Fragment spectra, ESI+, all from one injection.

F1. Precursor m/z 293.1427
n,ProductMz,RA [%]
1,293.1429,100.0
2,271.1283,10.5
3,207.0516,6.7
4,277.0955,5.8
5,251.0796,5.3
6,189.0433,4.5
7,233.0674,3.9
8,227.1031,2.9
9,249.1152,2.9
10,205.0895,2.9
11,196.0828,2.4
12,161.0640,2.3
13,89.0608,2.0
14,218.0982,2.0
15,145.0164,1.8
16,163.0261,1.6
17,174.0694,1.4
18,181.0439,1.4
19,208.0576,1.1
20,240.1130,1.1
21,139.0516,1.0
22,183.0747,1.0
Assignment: Probably not a sample metabolite as such: calcium adduct ion, CaC15H25O3+. (p = 0.55). Eluted at 170 s.

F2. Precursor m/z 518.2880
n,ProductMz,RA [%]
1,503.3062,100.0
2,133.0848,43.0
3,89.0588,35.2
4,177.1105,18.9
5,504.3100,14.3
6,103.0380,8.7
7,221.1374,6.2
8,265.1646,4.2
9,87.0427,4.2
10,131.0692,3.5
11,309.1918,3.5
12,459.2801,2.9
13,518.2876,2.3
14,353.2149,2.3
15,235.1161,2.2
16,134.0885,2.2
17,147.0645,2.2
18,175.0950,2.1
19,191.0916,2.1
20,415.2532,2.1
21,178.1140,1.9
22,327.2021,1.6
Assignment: By mass alone: 103.0380 C4H7O3+, 89.0588 C4H9O2+. Eluted at 168 s.

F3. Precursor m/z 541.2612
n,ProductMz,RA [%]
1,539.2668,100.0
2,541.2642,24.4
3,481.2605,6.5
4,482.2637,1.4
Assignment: Best ion formula, uncertain: C22H46KO12+. This ion alone may not settle the call. Much of the strong signal is not assigned to this ion. Eluted at 167 s.

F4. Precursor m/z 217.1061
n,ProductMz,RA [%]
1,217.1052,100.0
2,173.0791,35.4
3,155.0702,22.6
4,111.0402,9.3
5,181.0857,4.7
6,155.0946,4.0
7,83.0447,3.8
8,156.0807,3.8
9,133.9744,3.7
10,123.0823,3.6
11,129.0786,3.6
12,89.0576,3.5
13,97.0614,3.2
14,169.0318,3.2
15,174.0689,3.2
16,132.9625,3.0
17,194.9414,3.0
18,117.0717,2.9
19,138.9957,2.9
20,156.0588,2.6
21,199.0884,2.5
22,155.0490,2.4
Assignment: C9H14N4NaO+; most likely C9H14N4O as [M+Na]+. No structure assigned. (p = 0.77). Eluted at 164 s.
Fragment ions: 217.1052 C9H14N4NaO+ precursor | 173.0791 C7H10N4Na+ (C2H4O lost) | 97.0614 C4H10NaO+
Ranked candidates for C9H14N4O [M+Na]+: 0.43 Azimexon, CC(C)(N1CC1C#N)N1CC1C(N)=O | 0.57 other

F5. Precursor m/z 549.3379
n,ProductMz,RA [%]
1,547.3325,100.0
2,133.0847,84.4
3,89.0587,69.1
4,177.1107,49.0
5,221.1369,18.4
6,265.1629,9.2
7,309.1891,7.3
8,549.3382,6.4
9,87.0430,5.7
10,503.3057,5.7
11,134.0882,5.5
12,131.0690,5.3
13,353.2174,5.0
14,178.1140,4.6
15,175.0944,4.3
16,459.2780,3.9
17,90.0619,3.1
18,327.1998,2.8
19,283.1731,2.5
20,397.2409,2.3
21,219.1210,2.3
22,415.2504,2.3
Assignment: By mass alone: 89.0587 C4H9O2+, 87.0430 C4H7O2+. Eluted at 171 s.

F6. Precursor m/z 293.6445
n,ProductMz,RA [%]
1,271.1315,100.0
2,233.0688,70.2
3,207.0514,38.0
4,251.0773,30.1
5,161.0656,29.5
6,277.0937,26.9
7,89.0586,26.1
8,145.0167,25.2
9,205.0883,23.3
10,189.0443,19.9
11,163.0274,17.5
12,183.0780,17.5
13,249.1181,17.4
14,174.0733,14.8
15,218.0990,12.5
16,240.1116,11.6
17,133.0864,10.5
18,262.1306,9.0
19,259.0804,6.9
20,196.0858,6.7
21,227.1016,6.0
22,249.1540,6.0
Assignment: By mass alone: 89.0586 C4H9O2+. Eluted at 173 s.

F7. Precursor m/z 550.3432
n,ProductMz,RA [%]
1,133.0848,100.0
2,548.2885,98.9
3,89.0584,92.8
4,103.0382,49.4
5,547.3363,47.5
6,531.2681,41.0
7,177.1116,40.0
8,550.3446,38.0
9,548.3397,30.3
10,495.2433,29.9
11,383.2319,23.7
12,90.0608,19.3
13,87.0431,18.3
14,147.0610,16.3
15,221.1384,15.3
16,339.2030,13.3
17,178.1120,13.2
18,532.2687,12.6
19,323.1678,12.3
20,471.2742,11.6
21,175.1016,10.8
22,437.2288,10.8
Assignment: Best ion formula, uncertain: C23H52NO13+. This scan alone may not settle the call. Much of the strong signal is not assigned to this ion. Eluted at 170 s.

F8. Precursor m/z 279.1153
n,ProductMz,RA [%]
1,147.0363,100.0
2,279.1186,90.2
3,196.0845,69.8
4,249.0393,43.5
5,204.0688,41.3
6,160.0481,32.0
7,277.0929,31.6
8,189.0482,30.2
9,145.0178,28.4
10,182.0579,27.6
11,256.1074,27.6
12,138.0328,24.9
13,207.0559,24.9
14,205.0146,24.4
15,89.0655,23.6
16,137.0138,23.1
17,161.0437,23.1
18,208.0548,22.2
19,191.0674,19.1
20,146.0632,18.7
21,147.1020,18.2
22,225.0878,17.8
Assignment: No confident match or formula. Eluted at 167 s.

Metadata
Source: Homo sapiens
MS platform: maXis
Preparation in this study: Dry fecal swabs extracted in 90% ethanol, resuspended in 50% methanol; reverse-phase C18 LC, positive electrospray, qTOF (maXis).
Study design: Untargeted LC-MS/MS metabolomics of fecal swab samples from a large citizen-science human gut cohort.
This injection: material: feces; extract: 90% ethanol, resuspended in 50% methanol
Project: AmericanGut3K dataset
